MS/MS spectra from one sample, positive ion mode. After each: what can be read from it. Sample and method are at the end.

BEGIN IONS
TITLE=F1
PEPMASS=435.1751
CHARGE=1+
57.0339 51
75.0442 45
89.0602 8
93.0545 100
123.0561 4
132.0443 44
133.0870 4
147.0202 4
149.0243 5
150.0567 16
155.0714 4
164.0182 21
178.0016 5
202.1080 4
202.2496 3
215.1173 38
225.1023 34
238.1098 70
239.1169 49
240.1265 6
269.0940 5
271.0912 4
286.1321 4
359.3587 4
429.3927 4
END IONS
Likely formula C21H26N2O8 ([M+H]+, ion C21H27N2O8+). A better scan would help confirm this. Estimated probability 0.78. RT = 172 s.
Possible structures for C21H26N2O8 [M+H]+ (probability): O=C(Nc1ccc(Cc2ccc(NC(=O)OCC(O)CO)cc2)cc1)OCC(O)CO (in silico) 16% | O=C(Nc1ccc(Cc2ccc(NC(=O)OC(CO)CO)cc2)cc1)OC(CO)CO 6% | none of these 78%
Peaks: 57.0339 = C3H5O+ | 75.0442 = C3H7O2+ | 89.0602 = C4H9O2+ | 93.0545 = C3H9O3+ | 123.0561 = C6H7N2O+ | 132.0443 = C8H6NO+ | 149.0243 = C8H5O3+ | 164.0182 = C4H6NO6+ | 202.1080 = C9H16NO4+ | 215.1173 = C13H15N2O+ | 225.1023 = C14H13N2O+ | 238.1098 = C15H14N2O+• | 239.1169 = C15H15N2O+ (C6H12O7 lost) | 271.0912 = C11H15N2O6+ (C10H12O2 lost)

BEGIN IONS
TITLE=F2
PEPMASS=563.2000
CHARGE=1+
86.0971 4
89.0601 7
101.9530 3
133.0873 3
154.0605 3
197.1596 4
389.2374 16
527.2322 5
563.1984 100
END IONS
Small ions: 154.0605 C6H8N3O2+, 89.0601 C4H9O2+, 86.0971 C5H12N+. RT = 174 s

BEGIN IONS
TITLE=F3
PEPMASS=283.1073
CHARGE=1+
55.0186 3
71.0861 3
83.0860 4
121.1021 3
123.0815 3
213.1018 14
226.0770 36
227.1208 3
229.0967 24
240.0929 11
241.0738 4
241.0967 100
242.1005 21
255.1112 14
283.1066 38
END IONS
Tentative composition C16H15N2O3+. Another ion of the same compound would help confirm this. Estimated probability 0.85. RT = 175 s.
Peaks: 213.1018 = C13H13N2O+ (C3H2O2 lost) | 229.0967 = C13H13N2O2+ (C3H2O lost) | 241.0967 = C14H13N2O2+ (C2H2O lost) | 255.1112 = C15H15N2O2+ (CO lost) | 283.1066 = precursor

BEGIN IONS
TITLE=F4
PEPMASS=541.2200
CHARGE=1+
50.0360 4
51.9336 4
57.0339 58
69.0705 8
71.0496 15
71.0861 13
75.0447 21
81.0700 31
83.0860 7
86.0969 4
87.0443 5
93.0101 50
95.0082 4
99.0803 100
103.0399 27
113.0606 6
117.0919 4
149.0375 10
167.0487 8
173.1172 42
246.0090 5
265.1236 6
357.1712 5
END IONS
Small ions: 113.0606 C6H9O2+, 103.0399 C4H7O3+, 83.0860 C6H11+, 81.0700 C6H9+, 75.0447 C3H7O2+, 71.0861 C5H11+, 71.0496 C4H7O+, 69.0705 C5H9+, 57.0339 C3H5O+. RT = 174 s

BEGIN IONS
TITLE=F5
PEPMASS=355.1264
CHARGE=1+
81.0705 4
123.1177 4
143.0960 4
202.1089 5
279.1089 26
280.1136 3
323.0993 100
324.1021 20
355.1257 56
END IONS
Likely formula C17H20N2O5 ([M+Na]+, ion C17H20N2NaO5+). Estimated probability 0.72. RT = 172 s.
Peaks: 81.0705 = C6H9+ | 123.1177 = C9H15+ | 279.1089 = C15H16N2NaO2+ (C2H4O3 lost) | 323.0993 = C16H16N2NaO4+ (CH4O lost) | 355.1257 = precursor

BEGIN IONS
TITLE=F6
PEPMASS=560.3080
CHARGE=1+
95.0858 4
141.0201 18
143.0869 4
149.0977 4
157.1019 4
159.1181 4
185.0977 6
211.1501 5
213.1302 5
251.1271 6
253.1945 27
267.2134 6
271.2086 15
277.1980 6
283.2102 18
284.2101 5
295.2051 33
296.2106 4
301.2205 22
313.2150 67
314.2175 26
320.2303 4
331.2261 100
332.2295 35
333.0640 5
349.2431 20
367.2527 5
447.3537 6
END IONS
The ion is C27H46NO11+. A better scan would help confirm this. RT = 177 s

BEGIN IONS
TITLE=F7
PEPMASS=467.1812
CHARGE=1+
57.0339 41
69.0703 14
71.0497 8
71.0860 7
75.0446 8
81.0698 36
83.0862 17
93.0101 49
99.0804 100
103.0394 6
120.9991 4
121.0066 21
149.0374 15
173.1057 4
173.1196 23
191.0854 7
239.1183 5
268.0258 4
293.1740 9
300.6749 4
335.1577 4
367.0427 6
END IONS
Small ions: 103.0394 C4H7O3+, 83.0862 C6H11+, 81.0698 C6H9+, 75.0446 C3H7O2+, 71.0860 C5H11+, 71.0497 C4H7O+, 69.0703 C5H9+, 57.0339 C3H5O+. RT = 176 s

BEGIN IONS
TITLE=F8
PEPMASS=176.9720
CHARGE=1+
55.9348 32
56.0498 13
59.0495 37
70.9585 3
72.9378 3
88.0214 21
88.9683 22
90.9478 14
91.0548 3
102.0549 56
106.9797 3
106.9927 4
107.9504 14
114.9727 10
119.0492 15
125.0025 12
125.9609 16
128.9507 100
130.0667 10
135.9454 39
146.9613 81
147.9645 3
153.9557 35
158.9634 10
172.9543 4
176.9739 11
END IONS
Likely inorganic or metal-containing ion. Estimated probability 0.80. RT = 170 s

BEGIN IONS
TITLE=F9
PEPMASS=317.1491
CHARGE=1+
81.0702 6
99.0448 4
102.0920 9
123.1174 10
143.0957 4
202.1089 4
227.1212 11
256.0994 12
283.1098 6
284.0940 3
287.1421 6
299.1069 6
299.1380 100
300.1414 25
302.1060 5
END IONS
Tentative composition C17H21N2O4+. Estimated probability 0.53. RT = 177 s.
Peaks: 81.0702 = C6H9+ | 99.0448 = C5H7O2+ | 102.0920 = C5H12NO+ | 123.1174 = C9H15+ (C8H6N2O4 lost) | 299.1380 = C17H19N2O3+ (H2O lost)

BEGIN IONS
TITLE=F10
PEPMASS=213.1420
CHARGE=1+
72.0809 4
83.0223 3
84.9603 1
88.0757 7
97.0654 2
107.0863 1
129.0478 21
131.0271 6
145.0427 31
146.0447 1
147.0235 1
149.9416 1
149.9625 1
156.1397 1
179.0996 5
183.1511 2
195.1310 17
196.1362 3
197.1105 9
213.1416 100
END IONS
Mass differences fit H2O to 195.1310. Small ions: 72.0809 C4H10N+. RT = 168 s

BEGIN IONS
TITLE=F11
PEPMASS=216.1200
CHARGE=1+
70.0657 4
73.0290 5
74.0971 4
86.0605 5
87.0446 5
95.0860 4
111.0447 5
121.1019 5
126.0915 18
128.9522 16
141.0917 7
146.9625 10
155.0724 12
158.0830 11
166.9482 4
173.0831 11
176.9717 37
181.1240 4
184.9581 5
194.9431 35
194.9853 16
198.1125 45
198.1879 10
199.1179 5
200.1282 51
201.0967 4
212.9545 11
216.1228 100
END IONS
Likely formula C10H17NO4 ([M+H]+, ion C10H18NO4+). RT = 169 s

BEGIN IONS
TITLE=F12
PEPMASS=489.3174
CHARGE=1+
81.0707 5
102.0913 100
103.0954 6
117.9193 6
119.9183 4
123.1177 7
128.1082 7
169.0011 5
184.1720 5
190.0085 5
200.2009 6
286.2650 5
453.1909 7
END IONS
Small ions: 123.1177 C9H15+, 81.0707 C6H9+. RT = 171 s

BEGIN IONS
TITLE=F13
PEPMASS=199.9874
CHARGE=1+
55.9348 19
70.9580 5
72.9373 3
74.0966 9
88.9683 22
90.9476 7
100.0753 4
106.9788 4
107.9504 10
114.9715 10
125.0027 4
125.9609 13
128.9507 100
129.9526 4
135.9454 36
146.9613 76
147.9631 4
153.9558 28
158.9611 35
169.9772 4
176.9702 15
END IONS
Likely inorganic or metal-containing ion. Estimated probability 0.80. RT = 175 s

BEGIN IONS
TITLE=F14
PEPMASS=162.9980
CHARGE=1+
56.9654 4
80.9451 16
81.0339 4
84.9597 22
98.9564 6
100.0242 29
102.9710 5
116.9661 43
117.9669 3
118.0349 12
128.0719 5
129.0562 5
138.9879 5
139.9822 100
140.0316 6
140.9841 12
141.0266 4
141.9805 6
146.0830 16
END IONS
Likely inorganic or metal-containing ion. A better scan would help confirm this. Estimated probability 0.78. RT = 171 s

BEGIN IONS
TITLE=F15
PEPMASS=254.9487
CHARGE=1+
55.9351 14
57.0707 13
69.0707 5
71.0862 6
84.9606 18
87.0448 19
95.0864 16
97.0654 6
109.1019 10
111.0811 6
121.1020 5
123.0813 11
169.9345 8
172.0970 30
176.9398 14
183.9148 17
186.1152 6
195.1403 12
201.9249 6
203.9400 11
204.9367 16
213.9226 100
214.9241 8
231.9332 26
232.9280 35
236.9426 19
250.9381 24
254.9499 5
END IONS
Likely inorganic or metal-containing ion. Estimated probability 0.80. RT = 173 s

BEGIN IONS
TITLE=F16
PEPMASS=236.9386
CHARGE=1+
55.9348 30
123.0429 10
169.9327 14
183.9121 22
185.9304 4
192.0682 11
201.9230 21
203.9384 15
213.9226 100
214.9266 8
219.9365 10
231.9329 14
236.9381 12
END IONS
Likely inorganic or metal-containing ion. Estimated probability 0.80. RT = 173 s

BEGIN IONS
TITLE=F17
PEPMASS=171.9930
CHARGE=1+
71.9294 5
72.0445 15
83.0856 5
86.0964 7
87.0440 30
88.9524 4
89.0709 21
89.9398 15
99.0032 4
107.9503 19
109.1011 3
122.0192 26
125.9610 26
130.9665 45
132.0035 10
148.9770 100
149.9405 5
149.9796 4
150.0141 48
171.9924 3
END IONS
Likely inorganic or metal-containing ion. Estimated probability 0.80. RT = 173 s

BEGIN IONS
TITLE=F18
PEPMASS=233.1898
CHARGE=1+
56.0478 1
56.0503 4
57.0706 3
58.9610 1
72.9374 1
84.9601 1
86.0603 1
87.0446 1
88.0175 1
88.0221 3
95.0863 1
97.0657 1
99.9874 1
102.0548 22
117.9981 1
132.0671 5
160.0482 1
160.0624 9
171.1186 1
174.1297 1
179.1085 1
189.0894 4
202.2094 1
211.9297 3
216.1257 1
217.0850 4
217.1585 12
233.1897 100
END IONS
Tentative composition C16H25O+. This spectrum alone may not be enough to confirm it. RT = 172 s

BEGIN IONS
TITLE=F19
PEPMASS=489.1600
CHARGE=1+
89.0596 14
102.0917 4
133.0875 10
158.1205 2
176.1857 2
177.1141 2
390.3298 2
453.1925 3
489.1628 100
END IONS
Small ions: 102.0917 C5H12NO+, 89.0596 C4H9O2+. RT = 176 s

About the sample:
Organism or sample type: Homo sapiens
Instrument: Q Exactive
Preparation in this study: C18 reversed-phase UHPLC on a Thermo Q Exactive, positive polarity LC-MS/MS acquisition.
Material: blood plasma
Method: C18 RP-UHPLC, positive mode, Q Exactive
Data set: ONR HumanStudy
Repository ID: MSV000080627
